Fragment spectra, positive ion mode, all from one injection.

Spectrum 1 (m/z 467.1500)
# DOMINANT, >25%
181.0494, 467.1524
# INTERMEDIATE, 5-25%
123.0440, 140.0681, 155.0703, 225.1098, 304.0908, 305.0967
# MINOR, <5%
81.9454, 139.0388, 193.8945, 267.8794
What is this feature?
Precursor loses C6H10O5 to 305.0967. Best ion formula, uncertain: C20H28NaO11+. A better scan would help confirm this. (p = 0.77). RT = 1.4 min

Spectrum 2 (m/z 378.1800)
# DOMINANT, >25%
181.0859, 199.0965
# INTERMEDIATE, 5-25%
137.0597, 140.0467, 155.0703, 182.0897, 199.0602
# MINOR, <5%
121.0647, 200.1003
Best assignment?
No annotation. RT = 1.4 min

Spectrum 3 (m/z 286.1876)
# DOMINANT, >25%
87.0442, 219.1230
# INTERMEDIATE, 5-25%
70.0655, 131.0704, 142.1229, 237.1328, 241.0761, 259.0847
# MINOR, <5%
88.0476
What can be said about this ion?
Best ion formula, uncertain: C11H28NO7+. A better scan would help confirm this. (p = 0.60). RT = 1.4 min

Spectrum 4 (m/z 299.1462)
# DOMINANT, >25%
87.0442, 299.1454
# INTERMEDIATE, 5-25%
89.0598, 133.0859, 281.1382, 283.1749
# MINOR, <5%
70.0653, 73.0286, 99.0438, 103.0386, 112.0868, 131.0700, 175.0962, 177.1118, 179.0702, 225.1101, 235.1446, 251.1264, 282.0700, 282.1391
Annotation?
By mass alone: 89.0598 C4H9O2+, 87.0442 C4H7O2+, 70.0653 C4H8N+. RT = 1.5 min

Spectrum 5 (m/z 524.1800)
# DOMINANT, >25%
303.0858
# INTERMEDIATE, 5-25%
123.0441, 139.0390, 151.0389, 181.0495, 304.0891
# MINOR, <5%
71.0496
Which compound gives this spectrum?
Fragments: 303.0858 C16H15O6+, 181.0495 C9H9O4+, 151.0389 C8H7O3+. Likely formula C24H26O12 ([M+NH4]+, ion C24H30NO12+). (p = 0.89). RT = 1.5 min

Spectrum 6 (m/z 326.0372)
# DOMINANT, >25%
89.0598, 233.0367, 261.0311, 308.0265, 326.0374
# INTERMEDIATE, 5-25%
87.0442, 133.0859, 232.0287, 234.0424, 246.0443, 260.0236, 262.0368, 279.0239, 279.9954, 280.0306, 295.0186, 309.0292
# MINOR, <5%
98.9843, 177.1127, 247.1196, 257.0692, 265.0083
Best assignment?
Precursor loses H2O to 308.0265, C2H6O to 279.9954. Peaks explained: 308.0265 C11H10N5O2S2+, 279.9954 C9H6N5O2S2+, 260.0236 C10H6N5O2S+, 246.0443 C10H8N5OS+, 232.0287 C9H6N5OS+, 87.0442 C4H7O2+. [M+H]+ of C11H11N5O3S2, probably Urothion, CSc1c(C(O)CO)sc2nc3nc(N)[nH]c(=O)c3nc12. (p = 0.74). RT = 1.5 min.
Chance of each structure for C11H11N5O3S2 [M+H]+: Urothion, CSc1c(C(O)CO)sc2nc3nc(N)[nH]c(=O)c3nc12 0.74; something else 0.26

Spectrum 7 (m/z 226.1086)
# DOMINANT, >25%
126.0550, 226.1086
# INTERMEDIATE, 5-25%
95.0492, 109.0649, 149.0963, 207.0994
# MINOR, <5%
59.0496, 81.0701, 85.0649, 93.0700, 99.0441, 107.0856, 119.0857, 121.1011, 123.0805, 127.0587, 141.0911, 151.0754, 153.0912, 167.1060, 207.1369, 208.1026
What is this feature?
Likely formula C11H15NO4 ([M+H]+, ion C11H16NO4+). A better scan would help confirm this. (p = 0.75). RT = 1.5 min

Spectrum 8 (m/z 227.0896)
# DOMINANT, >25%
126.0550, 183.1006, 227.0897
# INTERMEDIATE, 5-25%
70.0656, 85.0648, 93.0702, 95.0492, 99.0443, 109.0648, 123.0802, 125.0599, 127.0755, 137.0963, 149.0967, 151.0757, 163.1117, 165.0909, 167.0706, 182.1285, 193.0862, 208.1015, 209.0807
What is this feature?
Precursor loses CO2 to 183.1006. By mass alone: 70.0656 C4H8N+. RT = 1.5 min

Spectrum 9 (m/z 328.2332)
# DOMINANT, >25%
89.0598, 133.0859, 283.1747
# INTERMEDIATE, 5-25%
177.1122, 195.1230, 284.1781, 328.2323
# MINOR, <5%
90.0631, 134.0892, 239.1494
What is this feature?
Precursor loses C2H7N to 283.1747. Peaks explained: 283.1747 C12H27O7+, 177.1122 C8H17O4+, 133.0859 C6H13O3+, 89.0598 C4H9O2+. Tentatively CCOCCOCCOCCOCCOCCOCCO (C14H30O7, [M+NH4]+). Class: Organooxygen compounds. (p = 0.62). RT = 1.5 min.
Chance of each structure for C14H30O7 [M+NH4]+: CCOCCOCCOCCOCCOCCOCCO 0.62; something else 0.38

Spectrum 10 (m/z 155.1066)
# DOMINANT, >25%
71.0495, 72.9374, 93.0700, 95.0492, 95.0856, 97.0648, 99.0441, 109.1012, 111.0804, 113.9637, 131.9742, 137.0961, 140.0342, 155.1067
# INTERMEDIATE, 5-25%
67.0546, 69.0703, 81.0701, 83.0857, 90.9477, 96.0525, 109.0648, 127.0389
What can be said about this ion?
Precursor loses H2O to 137.0961, CH2O2 to 109.1012, C4H8 to 99.0441, C2H4O2 to 95.0856. Peaks explained: 99.0441 C5H7O2+, 97.0648 C6H9O+. The ion is C9H15O2+. Possibly formed in the source. (p = 1.00). RT = 1.5 min

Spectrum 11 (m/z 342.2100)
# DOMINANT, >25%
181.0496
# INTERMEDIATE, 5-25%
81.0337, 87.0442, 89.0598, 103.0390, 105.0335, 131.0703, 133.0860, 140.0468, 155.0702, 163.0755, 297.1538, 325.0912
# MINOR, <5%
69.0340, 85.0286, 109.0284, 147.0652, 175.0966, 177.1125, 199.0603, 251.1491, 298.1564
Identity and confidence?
Precursor loses C2H7N to 297.1538. Fragments: 297.1538 C12H25O8+, 181.0496 C9H9O4+, 103.0390 C4H7O3+, 89.0598 C4H9O2+. Likely formula C14H28O8 ([M+NH4]+, ion C14H32NO8+). (p = 0.85). RT = 1.6 min.
Chance of each structure for C14H28O8 [M+NH4]+: CCOC(=O)COCCOCCOCCOCCOCCO 0.12; something else 0.88

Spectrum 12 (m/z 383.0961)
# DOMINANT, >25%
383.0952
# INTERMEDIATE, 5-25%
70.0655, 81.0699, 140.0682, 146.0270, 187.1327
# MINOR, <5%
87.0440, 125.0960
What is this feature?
By mass alone: 87.0440 C4H7O2+, 81.0699 C6H9+, 70.0655 C4H8N+. RT = 1.6 min

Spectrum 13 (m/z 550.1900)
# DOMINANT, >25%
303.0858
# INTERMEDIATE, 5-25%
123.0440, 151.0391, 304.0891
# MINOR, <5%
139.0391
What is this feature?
Candidate ion formulas, none certain: C26H32NO12+, score 0.29. RT = 1.6 min

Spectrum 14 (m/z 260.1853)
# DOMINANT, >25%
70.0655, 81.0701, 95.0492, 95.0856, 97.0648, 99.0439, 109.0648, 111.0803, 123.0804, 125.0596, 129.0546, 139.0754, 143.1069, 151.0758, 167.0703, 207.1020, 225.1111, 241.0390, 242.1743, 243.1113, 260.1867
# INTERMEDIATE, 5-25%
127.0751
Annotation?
Precursor loses H2O to 242.1743. The ion is C13H26NO4+. A better scan would help confirm this. (p = 0.94). RT = 1.6 min

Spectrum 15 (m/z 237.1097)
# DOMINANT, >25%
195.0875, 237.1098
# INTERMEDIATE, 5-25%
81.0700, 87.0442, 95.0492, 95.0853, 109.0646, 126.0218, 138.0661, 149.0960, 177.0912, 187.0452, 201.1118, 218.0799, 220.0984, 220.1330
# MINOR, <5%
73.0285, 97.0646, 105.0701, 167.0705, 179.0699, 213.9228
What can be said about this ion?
Likely formula C11H18O4 ([M+Na]+, ion C11H18NaO4+). A better scan would help confirm this. (p = 0.81). RT = 1.6 min

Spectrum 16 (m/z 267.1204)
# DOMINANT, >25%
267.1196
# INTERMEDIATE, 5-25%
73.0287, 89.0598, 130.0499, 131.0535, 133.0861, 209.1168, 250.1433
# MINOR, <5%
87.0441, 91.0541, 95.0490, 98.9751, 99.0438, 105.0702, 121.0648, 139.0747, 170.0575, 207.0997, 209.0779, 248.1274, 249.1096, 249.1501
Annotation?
Precursor loses H2O to 249.1096, C2H4O2 to 207.0997. Likely formula C12H20O5 ([M+Na]+, ion C12H20NaO5+). A better scan would help confirm this. (p = 0.81). RT = 1.6 min

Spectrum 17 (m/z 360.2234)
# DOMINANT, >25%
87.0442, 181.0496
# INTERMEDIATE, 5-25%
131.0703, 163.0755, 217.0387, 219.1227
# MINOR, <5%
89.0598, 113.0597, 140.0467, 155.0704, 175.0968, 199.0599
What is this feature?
Fragment formulas: 181.0496 C9H9O4+, 163.0755 C10H11O2+, 131.0703 C6H11O3+, 87.0442 C4H7O2+. Best ion formula, uncertain: C14H34NO9+. (p = 0.58). RT = 1.6 min

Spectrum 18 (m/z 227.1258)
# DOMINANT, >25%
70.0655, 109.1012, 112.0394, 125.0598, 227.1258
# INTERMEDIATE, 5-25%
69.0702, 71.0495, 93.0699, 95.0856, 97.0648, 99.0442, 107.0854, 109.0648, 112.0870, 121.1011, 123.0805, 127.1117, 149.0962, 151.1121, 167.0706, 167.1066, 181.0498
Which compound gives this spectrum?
By mass alone: 121.1011 C9H13+, 107.0854 C8H11+, 70.0655 C4H8N+. RT = 1.6 min

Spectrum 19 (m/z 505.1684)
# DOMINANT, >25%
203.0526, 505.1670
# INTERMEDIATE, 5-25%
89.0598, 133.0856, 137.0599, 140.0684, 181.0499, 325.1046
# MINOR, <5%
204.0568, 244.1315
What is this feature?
Precursor loses C6H12O6 to 325.1046. Assigned ions: 325.1046 C17H18NaO5+, 203.0526 C6H12NaO6+, 137.0599 C8H9O2+. [M+Na]+ of C23H30O11; a weak lead is Hovetrichoside A, COc1cc(C(CO)C(OC2OC(CO)C(O)C(O)C2O)c2ccc(O)c(OC)c2)ccc1O or something close to it. Class: Stilbenes. (p = 0.59). RT = 1.6 min.
Chance of each structure for C23H30O11 [M+Na]+: Hovetrichoside A, COc1cc(C(CO)C(OC2OC(CO)C(O)C(O)C2O)c2ccc(O)c(OC)c2)ccc1O 0.59; something else 0.41

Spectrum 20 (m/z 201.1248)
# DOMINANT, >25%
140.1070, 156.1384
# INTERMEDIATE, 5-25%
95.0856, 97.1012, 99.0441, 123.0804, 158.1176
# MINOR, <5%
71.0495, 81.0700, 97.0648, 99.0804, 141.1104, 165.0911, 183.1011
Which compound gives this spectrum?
The ion is C9H17N2O3+. A better scan would help confirm this. Some main peaks are unassigned, so the spectrum may be mixed. RT = 1.6 min

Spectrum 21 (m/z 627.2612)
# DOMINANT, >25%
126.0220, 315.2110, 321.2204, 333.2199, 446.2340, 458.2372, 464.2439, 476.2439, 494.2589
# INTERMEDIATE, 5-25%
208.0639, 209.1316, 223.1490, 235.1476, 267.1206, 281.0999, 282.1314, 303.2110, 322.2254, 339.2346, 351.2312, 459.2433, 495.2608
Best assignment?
Fragments: 495.2608 C23H43O9S+, 446.2340 C25H36NO4S+, 339.2346 C20H35O2S+, 282.1314 C18H20NS+, 208.0639 C7H14NO4S+, 126.0220 C2H8NO3S+. Likely formula C26H43NO11S2 ([M+NH4]+, ion C26H47N2O11S2+). (p = 0.79). RT = 1.7 min

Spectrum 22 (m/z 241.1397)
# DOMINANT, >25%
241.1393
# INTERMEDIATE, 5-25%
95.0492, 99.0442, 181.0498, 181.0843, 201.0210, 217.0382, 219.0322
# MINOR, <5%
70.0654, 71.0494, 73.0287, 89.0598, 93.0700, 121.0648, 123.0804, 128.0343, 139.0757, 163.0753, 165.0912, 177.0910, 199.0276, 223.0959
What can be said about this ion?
By mass alone: 89.0598 C4H9O2+, 73.0287 C3H5O2+. RT = 1.7 min

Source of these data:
Organism: Homo sapiens
MS platform: Q Exactive
Method: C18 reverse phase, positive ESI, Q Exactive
Extract: ethanol-water (9:1)
Time: day 5
Material: feces
